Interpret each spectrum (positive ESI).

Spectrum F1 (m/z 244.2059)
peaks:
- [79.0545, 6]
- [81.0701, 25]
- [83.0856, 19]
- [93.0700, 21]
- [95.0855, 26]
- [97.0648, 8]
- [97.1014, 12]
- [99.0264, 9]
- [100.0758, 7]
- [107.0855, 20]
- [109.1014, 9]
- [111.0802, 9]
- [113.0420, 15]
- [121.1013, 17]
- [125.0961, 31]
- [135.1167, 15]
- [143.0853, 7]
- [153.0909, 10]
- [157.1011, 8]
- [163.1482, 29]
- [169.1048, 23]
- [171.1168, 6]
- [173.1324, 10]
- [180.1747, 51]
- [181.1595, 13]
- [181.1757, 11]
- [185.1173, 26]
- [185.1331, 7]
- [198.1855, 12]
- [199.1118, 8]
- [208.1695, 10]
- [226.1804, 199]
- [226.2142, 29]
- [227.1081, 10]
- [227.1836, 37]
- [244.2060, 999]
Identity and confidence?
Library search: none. No formula scored well. Low-mass fragments fit 163.1482 C12H19+, 135.1167 C10H15+, 121.1013 C9H13+, 107.0855 C8H11+, 97.1014 C7H13+, 95.0855 C7H11+, 93.0700 C7H9+, 83.0856 C6H11+, 81.0701 C6H9+. tR 7.5 min.

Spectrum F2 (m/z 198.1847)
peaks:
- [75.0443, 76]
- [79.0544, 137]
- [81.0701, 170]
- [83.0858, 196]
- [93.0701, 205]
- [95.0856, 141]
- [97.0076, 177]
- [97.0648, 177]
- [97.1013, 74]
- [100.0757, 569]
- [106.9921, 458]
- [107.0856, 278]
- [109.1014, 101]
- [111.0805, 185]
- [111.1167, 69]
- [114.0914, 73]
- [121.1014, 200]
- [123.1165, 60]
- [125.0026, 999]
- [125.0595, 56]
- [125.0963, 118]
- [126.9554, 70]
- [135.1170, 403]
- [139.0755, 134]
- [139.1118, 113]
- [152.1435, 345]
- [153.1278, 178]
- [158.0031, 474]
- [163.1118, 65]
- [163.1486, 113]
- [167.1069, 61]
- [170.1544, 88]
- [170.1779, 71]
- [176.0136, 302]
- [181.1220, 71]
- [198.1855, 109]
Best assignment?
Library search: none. No formula scored well. Low-mass fragments fit 152.1435 C10H18N+, 123.1165 C9H15+, 111.1167 C8H15+, 109.1014 C8H13+, 97.1013 C7H13+, 95.0856 C7H11+, 83.0858 C6H11+, 81.0701 C6H9+. tR 7.5 min.

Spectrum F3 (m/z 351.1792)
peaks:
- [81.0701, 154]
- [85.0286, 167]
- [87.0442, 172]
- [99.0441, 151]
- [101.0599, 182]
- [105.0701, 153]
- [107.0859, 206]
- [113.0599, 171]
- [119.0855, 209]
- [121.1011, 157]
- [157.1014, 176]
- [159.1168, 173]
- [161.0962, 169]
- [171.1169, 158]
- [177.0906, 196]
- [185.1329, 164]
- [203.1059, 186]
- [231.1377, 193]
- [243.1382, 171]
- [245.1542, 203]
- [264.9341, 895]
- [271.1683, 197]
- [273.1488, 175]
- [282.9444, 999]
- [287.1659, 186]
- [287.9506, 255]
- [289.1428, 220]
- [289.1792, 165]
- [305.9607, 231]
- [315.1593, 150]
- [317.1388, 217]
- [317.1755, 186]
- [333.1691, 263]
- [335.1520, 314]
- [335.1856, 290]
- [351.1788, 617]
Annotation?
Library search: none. No formula scored well. Low-mass fragments fit 171.1169 C13H15+, 159.1168 C12H15+, 157.1014 C12H13+, 121.1011 C9H13+, 119.0855 C9H11+, 107.0859 C8H11+, 105.0701 C8H9+, 87.0442 C4H7O2+, 85.0286 C4H5O2+, 81.0701 C6H9+. tR 7.4 min.

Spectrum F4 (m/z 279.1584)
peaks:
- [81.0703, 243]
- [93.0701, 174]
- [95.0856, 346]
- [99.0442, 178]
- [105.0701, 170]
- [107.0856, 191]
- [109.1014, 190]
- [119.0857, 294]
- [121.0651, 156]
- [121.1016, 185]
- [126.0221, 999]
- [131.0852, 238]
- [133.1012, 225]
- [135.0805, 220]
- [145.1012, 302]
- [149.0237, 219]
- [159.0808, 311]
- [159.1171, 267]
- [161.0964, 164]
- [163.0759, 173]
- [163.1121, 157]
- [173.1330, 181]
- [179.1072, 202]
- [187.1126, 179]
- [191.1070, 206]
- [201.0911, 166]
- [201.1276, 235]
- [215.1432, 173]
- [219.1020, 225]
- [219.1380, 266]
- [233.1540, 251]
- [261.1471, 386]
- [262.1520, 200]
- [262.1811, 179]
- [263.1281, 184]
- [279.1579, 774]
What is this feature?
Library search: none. No formula scored well. Low-mass fragments fit 173.1330 C13H17+, 159.1171 C12H15+, 145.1012 C11H13+, 133.1012 C10H13+, 131.0852 C10H11+, 121.1016 C9H13+, 119.0857 C9H11+, 109.1014 C8H13+, 107.0856 C8H11+, 105.0701 C8H9+, 95.0856 C7H11+, 93.0701 C7H9+, 81.0703 C6H9+. tR 7.4 min.

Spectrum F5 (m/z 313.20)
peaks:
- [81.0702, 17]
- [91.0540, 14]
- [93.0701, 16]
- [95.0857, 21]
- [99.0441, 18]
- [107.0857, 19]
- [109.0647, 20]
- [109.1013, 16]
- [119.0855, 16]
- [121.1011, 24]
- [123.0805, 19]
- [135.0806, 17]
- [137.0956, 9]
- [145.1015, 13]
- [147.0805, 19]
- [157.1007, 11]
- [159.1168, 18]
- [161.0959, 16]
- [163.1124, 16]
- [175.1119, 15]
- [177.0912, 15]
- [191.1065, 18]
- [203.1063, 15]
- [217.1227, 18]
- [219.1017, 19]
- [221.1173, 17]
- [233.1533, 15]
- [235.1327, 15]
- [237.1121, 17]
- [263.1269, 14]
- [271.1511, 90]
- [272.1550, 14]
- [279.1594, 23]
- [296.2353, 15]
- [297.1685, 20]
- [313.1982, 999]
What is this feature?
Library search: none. No formula scored well. Low-mass fragments fit 159.1168 C12H15+, 145.1015 C11H13+, 121.1011 C9H13+, 119.0855 C9H11+, 109.1013 C8H13+, 107.0857 C8H11+, 95.0857 C7H11+, 93.0701 C7H9+, 91.0540 C7H7+, 81.0702 C6H9+. Possible markers: 91.0540 (benzyl or tropylium). tR 7.3 min.

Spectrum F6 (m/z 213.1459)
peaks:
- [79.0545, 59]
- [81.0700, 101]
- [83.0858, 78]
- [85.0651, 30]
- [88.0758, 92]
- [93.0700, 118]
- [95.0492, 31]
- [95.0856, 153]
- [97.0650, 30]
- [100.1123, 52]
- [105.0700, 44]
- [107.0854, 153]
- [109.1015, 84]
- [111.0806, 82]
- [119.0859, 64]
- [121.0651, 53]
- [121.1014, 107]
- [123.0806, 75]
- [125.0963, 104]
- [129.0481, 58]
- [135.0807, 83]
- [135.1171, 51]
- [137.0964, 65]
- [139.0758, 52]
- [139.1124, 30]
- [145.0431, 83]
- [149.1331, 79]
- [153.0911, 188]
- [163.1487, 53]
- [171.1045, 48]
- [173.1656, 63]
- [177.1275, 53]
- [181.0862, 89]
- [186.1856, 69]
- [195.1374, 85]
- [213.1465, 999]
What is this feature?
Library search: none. No formula scored well. tR 7.2 min.

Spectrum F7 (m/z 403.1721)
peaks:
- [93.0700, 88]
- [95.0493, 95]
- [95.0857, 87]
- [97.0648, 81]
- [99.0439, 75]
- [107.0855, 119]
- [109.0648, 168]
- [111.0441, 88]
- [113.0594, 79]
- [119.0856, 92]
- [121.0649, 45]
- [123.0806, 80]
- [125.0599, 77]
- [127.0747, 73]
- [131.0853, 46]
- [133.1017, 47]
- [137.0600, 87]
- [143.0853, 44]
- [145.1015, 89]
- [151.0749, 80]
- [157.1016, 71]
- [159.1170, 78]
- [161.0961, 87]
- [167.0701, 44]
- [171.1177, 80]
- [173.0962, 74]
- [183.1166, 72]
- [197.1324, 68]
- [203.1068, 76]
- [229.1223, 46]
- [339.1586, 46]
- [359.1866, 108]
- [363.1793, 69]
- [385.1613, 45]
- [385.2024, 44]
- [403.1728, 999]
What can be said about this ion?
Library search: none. No formula scored well. Low-mass fragments fit 171.1177 C13H15+, 159.1170 C12H15+, 157.1016 C12H13+, 145.1015 C11H13+, 143.0853 C11H11+, 133.1017 C10H13+, 131.0853 C10H11+, 119.0856 C9H11+, 107.0855 C8H11+, 95.0857 C7H11+, 93.0700 C7H9+. tR 7.2 min.

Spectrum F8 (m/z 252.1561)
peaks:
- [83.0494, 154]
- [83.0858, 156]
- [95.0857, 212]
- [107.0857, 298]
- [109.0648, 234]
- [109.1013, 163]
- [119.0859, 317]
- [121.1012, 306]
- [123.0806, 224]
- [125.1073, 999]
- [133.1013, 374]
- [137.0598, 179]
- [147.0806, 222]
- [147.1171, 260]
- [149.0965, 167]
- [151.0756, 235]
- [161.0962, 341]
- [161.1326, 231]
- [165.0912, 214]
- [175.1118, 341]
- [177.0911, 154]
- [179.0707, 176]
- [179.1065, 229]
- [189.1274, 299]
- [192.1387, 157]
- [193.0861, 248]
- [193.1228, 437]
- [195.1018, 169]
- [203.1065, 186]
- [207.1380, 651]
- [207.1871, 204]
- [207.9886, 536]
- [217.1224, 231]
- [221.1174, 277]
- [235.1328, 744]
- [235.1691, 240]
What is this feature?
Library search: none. No formula scored well. Low-mass fragments fit 109.1013 C8H13+, 95.0857 C7H11+, 83.0858 C6H11+. tR 7.4 min.

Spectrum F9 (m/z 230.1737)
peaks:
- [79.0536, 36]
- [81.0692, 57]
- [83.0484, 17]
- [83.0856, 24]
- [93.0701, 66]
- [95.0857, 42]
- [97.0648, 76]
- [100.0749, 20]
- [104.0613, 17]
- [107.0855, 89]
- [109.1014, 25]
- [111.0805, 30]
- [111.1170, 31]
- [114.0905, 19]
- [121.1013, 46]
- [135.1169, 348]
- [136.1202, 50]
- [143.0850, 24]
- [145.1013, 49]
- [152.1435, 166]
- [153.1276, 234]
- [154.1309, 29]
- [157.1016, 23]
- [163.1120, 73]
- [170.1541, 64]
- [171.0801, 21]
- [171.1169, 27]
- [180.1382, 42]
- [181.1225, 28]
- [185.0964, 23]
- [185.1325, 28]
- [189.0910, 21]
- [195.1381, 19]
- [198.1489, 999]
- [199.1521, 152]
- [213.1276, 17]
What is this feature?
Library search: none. No formula scored well. Low-mass fragments fit 152.1435 C10H18N+. tR 7.4 min.

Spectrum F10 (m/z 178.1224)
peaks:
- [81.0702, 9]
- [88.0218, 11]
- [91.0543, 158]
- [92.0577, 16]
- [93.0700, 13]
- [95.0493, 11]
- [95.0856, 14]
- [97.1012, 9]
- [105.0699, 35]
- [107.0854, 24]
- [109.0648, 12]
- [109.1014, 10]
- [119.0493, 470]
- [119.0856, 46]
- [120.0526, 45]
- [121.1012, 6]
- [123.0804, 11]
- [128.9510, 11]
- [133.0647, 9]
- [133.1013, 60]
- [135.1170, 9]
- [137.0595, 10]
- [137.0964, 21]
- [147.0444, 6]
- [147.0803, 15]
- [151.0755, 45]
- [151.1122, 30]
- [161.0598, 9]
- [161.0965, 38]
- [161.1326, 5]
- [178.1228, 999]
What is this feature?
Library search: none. No formula scored well. Low-mass fragments fit 133.1013 C10H13+, 119.0856 C9H11+, 107.0854 C8H11+, 105.0699 C8H9+, 91.0543 C7H7+. Possible markers: 91.0543 (benzyl or tropylium). tR 7.2 min.

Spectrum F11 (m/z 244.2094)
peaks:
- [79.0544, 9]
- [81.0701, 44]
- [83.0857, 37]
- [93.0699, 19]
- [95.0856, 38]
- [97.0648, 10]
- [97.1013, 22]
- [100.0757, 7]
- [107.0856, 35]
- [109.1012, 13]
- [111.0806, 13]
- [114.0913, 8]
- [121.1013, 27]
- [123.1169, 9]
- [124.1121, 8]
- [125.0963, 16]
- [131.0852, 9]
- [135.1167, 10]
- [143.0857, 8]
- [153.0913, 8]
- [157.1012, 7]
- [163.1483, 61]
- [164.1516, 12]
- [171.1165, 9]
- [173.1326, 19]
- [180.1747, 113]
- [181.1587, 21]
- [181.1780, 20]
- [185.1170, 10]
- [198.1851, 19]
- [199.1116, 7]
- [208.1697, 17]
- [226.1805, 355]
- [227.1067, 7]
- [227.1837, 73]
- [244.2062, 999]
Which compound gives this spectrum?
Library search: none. No formula scored well. Low-mass fragments fit 97.1013 C7H13+, 83.0857 C6H11+. tR 7.4 min.

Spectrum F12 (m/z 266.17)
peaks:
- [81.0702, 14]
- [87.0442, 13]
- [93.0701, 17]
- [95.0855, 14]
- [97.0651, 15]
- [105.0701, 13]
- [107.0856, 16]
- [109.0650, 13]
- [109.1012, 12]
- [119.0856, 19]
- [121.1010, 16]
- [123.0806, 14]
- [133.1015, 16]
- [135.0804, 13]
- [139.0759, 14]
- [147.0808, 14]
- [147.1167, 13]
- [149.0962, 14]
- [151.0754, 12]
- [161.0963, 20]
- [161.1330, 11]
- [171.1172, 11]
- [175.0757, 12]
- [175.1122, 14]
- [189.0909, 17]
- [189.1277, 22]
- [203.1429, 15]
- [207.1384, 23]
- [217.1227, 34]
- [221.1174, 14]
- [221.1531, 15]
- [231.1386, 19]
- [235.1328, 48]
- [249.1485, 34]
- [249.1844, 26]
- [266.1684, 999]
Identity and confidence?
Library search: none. No formula scored well. Low-mass fragments fit 161.1330 C12H17+, 147.1167 C11H15+, 133.1015 C10H13+, 121.1010 C9H13+, 119.0856 C9H11+, 109.1012 C8H13+, 107.0856 C8H11+, 105.0701 C8H9+, 95.0855 C7H11+, 93.0701 C7H9+, 87.0442 C4H7O2+, 81.0702 C6H9+. tR 7.4 min.

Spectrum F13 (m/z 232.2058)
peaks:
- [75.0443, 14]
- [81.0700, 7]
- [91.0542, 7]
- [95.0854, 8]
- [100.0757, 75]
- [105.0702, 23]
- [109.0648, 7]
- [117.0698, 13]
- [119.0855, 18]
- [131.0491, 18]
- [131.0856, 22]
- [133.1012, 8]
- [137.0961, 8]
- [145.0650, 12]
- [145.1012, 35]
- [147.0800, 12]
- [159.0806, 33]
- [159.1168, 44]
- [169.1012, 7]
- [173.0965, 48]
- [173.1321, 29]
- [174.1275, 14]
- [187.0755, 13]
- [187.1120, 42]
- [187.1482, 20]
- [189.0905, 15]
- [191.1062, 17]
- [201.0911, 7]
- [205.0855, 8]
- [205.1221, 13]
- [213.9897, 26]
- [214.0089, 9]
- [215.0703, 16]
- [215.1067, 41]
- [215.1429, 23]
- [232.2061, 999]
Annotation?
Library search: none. No formula scored well. Low-mass fragments fit 159.1168 C12H15+, 145.1012 C11H13+, 133.1012 C10H13+, 131.0856 C10H11+, 119.0855 C9H11+, 117.0698 C9H9+, 105.0702 C8H9+, 95.0854 C7H11+, 91.0542 C7H7+, 81.0700 C6H9+. tR 7.2 min.

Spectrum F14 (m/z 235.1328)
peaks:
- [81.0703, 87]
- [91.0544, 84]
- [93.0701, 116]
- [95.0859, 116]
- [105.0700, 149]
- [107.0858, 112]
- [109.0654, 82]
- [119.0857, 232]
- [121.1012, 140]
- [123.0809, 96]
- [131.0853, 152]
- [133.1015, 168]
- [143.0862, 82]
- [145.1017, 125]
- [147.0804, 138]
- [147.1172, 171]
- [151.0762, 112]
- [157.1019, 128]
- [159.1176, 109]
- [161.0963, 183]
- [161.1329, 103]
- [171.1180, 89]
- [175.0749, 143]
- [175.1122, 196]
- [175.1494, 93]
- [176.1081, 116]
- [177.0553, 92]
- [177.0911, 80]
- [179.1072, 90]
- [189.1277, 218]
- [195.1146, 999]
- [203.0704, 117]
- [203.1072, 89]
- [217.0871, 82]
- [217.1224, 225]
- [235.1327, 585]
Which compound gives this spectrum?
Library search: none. No formula scored well. Low-mass fragments fit 171.1180 C13H15+, 161.1329 C12H17+, 159.1176 C12H15+, 157.1019 C12H13+, 147.1172 C11H15+, 145.1017 C11H13+, 143.0862 C11H11+, 133.1015 C10H13+, 131.0853 C10H11+, 121.1012 C9H13+, 119.0857 C9H11+, 107.0858 C8H11+, 105.0700 C8H9+, 95.0859 C7H11+, 93.0701 C7H9+, 91.0544 C7H7+, 81.0703 C6H9+. tR 7.3 min.

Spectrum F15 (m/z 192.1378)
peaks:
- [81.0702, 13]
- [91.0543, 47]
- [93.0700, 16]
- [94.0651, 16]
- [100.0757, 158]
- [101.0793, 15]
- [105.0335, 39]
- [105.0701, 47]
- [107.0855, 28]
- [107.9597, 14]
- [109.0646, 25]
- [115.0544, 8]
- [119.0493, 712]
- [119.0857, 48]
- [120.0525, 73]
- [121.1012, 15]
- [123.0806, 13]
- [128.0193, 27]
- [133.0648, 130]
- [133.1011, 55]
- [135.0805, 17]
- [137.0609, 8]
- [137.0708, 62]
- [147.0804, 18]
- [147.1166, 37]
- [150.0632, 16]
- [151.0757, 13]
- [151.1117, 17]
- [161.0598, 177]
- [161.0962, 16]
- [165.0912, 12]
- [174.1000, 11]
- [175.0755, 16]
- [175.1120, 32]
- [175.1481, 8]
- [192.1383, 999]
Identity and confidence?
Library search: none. No formula scored well. Low-mass fragments fit 147.1166 C11H15+, 133.1011 C10H13+, 119.0857 C9H11+, 105.0701 C8H9+, 91.0543 C7H7+. tR 7.4 min.

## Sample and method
Source given for the study: environmental samples
Mass spectrometer: Q Exactive
Preparation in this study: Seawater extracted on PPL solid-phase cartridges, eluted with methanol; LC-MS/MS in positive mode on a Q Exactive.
Extract: PPL solid-phase extraction
Method: positive mode
Material: seawater dissolved organic matter
Dataset: Marine DOM Hawaii K-Bay Survey
Tags: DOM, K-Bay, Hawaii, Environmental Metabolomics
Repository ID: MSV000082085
